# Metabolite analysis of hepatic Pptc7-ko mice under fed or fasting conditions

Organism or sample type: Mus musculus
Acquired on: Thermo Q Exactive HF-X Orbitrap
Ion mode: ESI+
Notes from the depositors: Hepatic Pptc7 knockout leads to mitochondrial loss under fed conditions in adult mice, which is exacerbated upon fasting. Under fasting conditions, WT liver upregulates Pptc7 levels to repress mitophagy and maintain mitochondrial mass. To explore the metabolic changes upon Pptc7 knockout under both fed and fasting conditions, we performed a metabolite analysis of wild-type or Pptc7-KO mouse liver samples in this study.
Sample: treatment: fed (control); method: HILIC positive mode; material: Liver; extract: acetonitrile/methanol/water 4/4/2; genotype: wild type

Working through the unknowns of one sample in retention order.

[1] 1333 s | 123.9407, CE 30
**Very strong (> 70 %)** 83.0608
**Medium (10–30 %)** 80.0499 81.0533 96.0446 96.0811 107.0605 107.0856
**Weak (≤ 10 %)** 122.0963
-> No confident formula. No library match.

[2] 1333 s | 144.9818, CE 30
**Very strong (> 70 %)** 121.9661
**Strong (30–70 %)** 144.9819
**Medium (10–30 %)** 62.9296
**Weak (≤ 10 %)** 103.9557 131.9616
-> Likely inorganic or metal-containing ion.

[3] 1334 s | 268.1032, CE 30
**Very strong (> 70 %)** 136.0617 [C5H6N5+]
-> Tentatively Adenosine, Nc1ncnc2c1ncn2C1OC(CO)C(O)C1O (C10H13N5O4, [M+H]+). Likely class: Purine nucleosides.
Candidates for C10H13N5O4 [M+H]+, with the chance of each: Adenosine, Nc1ncnc2c1ncn2C1OC(CO)C(O)C1O, p=0.64; something else, p=0.36

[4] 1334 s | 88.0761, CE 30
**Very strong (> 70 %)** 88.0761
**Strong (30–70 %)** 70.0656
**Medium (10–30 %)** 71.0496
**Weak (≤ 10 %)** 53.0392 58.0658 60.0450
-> Neutral losses: NH3 to 71.0496, H2O to 70.0656. Fragments with one fitting formula: 71.0496 C4H7O+. No confident formula. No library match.

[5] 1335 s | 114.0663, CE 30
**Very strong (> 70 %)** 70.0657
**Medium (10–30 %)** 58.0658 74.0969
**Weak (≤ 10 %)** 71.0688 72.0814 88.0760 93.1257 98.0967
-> Composition C4H8N3O+; not identified further. A better scan would help confirm this.

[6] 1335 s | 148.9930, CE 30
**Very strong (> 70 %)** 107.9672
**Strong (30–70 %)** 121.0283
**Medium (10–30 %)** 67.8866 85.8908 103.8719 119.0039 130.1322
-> Likely inorganic or metal-containing ion. A better scan would help confirm this.

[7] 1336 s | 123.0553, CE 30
**Very strong (> 70 %)** 123.0554 [precursor]
**Medium (10–30 %)** 80.0500 [C5H6N+ (HNCO lost)]
**Weak (≤ 10 %)** 95.0607 [C5H7N2+ (CO lost)] 96.0447 [C5H6NO+ (HCN lost)] 106.0290 [C6H4NO+ (NH3 lost)]
-> Likely Nicotinamide, NC(=O)c1cccnc1 (C6H6N2O, [M+H]+). Likely class: Pyridines and derivatives.
Candidates for C6H6N2O [M+H]+, with the chance of each: Nicotinamide, NC(=O)c1cccnc1, p=0.73; something else, p=0.27

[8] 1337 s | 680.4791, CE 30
**Very strong (> 70 %)** 495.2650 [C30H40O4P+]
**Strong (30–70 %)** 551.3275 [C34H48O4P+]
**Medium (10–30 %)** 439.2025 [C26H32O4P+]
**Weak (≤ 10 %)** 607.3898 [C38H56O4P+ (C4H11N lost)]
-> Tentatively Tris(2,4-di-tert-butylphenyl)phosphate, CC(C)(C)c1ccc(OP(=O)(Oc2ccc(C(C)(C)C)cc2C(C)(C)C)Oc2ccc(C(C)(C)C)cc2C(C)(C)C)c(C(C)(C)C)c1 or a related isomer (C42H63O4P, [M+NH4]+). Likely class: Organic phosphoric acids and derivatives.
Candidates for C42H63O4P [M+NH4]+, with the chance of each: Tris(2,4-di-tert-butylphenyl)phosphate, CC(C)(C)c1ccc(OP(=O)(Oc2ccc(C(C)(C)C)cc2C(C)(C)C)Oc2ccc(C(C)(C)C)cc2C(C)(C)C)c(C(C)(C)C)c1, p=0.32; something else, p=0.68

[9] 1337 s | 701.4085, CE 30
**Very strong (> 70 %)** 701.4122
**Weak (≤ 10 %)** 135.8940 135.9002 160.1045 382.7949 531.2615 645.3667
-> Composition C42H63KO4P+; not identified further. Another ion of the same compound would help confirm this.

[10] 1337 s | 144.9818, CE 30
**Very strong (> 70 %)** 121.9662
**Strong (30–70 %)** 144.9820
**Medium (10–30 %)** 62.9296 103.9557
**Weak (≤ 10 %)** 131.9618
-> Likely inorganic or metal-containing ion.

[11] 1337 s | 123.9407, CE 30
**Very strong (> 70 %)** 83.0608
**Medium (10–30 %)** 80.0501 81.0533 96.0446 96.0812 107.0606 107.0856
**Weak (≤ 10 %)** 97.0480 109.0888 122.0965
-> No confident formula. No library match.

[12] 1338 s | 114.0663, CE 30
**Very strong (> 70 %)** 114.0664 [precursor]
**Medium (10–30 %)** 86.0718 [C3H8N3+ (CO lost)]
**Weak (≤ 10 %)** 72.0450 [C3H6NO+ (CH2N2 lost)] 72.0813 104.0820
-> Likely Creatinine, CN1CC(=O)NC1=N or a close isomer (C4H7N3O, [M+H]+).
Candidates, with the chance of each: Creatinine, CN1CC(=O)NC1=N as [M+H]+, p=0.36; Creatine, CN(CC(=O)O)C(=N)N as [M+H-H2O]+, p=0.05; something else, p=0.59

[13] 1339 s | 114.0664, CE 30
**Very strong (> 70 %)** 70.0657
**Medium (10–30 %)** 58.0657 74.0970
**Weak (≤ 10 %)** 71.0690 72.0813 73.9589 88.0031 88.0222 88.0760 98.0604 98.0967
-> Composition C4H8N3O+; not identified further. A better scan would help confirm this.

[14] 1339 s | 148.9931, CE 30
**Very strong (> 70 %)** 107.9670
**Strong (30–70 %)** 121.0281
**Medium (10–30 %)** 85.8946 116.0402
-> Likely inorganic or metal-containing ion.

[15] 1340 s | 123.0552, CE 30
**Very strong (> 70 %)** 123.0554 [precursor]
**Medium (10–30 %)** 80.0500 [C5H6N+ (HNCO lost)]
**Weak (≤ 10 %)** 95.0606 [C5H7N2+ (CO lost)] 96.0447 [C5H6NO+ (HCN lost)] 106.0290 [C6H4NO+ (NH3 lost)]
-> Likely Nicotinamide, NC(=O)c1cccnc1 (C6H6N2O, [M+H]+).
Candidates for C6H6N2O [M+H]+, with the chance of each: Nicotinamide, NC(=O)c1cccnc1, p=0.88; Isonicotinamide, NC(=O)c1ccncc1, p=0.04; something else, p=0.08

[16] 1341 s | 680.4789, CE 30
**Very strong (> 70 %)** 495.2652 [C30H40O4P+]
**Strong (30–70 %)** 551.3277 [C34H48O4P+]
**Medium (10–30 %)** 439.2025 [C26H32O4P+]
**Weak (≤ 10 %)** 607.3901 [C38H56O4P+ (C4H11N lost)]
-> Tentatively Tris(2,4-di-tert-butylphenyl)phosphate, CC(C)(C)c1ccc(OP(=O)(Oc2ccc(C(C)(C)C)cc2C(C)(C)C)Oc2ccc(C(C)(C)C)cc2C(C)(C)C)c(C(C)(C)C)c1 or a related isomer (C42H63O4P, [M+NH4]+).
Candidates for C42H63O4P [M+NH4]+, with the chance of each: Tris(2,4-di-tert-butylphenyl)phosphate, CC(C)(C)c1ccc(OP(=O)(Oc2ccc(C(C)(C)C)cc2C(C)(C)C)Oc2ccc(C(C)(C)C)cc2C(C)(C)C)c(C(C)(C)C)c1, p=0.32; something else, p=0.68

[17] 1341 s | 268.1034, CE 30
**Very strong (> 70 %)** 136.0617 [C5H6N5+]
**Weak (≤ 10 %)** 194.0089
-> Tentatively Adenosine, Nc1ncnc2c1ncn2C1OC(CO)C(O)C1O (C10H13N5O4, [M+H]+). Likely class: Purine nucleosides.
Candidates for C10H13N5O4 [M+H]+, with the chance of each: Adenosine, Nc1ncnc2c1ncn2C1OC(CO)C(O)C1O, p=0.64; something else, p=0.36

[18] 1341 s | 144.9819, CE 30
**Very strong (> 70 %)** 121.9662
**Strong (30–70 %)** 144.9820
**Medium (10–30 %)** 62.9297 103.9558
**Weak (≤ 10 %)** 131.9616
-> Likely inorganic or metal-containing ion.

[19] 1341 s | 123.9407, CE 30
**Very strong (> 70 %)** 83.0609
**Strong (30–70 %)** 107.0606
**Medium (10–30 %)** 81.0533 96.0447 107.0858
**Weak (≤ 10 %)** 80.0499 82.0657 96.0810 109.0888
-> No confident formula. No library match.

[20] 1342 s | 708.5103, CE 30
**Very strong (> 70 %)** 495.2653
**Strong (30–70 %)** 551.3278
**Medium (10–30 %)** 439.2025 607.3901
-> Ranked ion formulas (unconfirmed): C44H71NO4P+, score 0.33. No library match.

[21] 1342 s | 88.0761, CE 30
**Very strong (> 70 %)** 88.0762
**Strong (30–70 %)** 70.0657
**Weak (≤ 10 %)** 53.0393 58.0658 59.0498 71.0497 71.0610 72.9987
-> Neutral losses: NH3 to 71.0497, H2O to 70.0657. No confident formula. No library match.

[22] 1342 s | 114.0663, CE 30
**Very strong (> 70 %)** 114.0664 [precursor]
**Medium (10–30 %)** 86.0717 [C3H8N3+ (CO lost)]
**Weak (≤ 10 %)** 72.0450 [C3H6NO+ (CH2N2 lost)] 104.0820
-> Likely Creatinine, CN1CC(=O)NC1=N or a close isomer (C4H7N3O, [M+H]+).
Candidates, with the chance of each: Creatinine, CN1CC(=O)NC1=N as [M+H]+, p=0.36; Creatine, CN(CC(=O)O)C(=N)N as [M+H-H2O]+, p=0.05; something else, p=0.59

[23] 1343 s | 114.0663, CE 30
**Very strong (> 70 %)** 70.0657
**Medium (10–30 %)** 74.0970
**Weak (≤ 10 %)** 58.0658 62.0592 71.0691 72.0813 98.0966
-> Composition C4H8N3O+; not identified further. A better scan would help confirm this.

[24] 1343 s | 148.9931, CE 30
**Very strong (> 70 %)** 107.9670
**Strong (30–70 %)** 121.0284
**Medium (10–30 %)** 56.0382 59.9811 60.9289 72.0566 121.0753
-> Likely inorganic or metal-containing ion. A better scan would help confirm this.

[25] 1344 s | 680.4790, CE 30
**Very strong (> 70 %)** 495.2651 [C30H40O4P+]
**Strong (30–70 %)** 551.3278 [C34H48O4P+]
**Medium (10–30 %)** 439.2023 [C26H32O4P+] 607.3905 [C38H56O4P+ (C4H11N lost)]
-> Tentatively Tris(2,4-di-tert-butylphenyl)phosphate, CC(C)(C)c1ccc(OP(=O)(Oc2ccc(C(C)(C)C)cc2C(C)(C)C)Oc2ccc(C(C)(C)C)cc2C(C)(C)C)c(C(C)(C)C)c1 or a related isomer (C42H63O4P, [M+NH4]+). Likely class: Organic phosphoric acids and derivatives.
Candidates for C42H63O4P [M+NH4]+, with the chance of each: Tris(2,4-di-tert-butylphenyl)phosphate, CC(C)(C)c1ccc(OP(=O)(Oc2ccc(C(C)(C)C)cc2C(C)(C)C)Oc2ccc(C(C)(C)C)cc2C(C)(C)C)c(C(C)(C)C)c1, p=0.32; something else, p=0.68

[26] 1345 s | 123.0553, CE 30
**Very strong (> 70 %)** 123.0554 [precursor]
**Medium (10–30 %)** 80.0500 [C5H6N+ (HNCO lost)]
**Weak (≤ 10 %)** 78.0343 [C5H4N+ (CH3NO lost)] 95.0607 [C5H7N2+ (CO lost)] 96.0447 [C5H6NO+ (HCN lost)] 106.0290 [C6H4NO+ (NH3 lost)]
-> Tentatively Nicotinamide, NC(=O)c1cccnc1 (C6H6N2O, [M+H]+). Likely class: Pyridines and derivatives.
Candidates for C6H6N2O [M+H]+, with the chance of each: Nicotinamide, NC(=O)c1cccnc1, p=0.64; something else, p=0.36

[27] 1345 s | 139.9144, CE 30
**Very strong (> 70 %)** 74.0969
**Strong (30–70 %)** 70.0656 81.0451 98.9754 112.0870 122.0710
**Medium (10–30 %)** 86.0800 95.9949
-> No confident formula. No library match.

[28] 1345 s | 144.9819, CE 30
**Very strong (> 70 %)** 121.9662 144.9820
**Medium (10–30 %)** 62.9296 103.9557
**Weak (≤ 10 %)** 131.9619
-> Likely inorganic or metal-containing ion.

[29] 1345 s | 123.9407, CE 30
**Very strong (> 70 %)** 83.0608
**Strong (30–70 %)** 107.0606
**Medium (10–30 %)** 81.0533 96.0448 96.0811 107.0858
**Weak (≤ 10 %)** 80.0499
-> No confident formula. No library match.
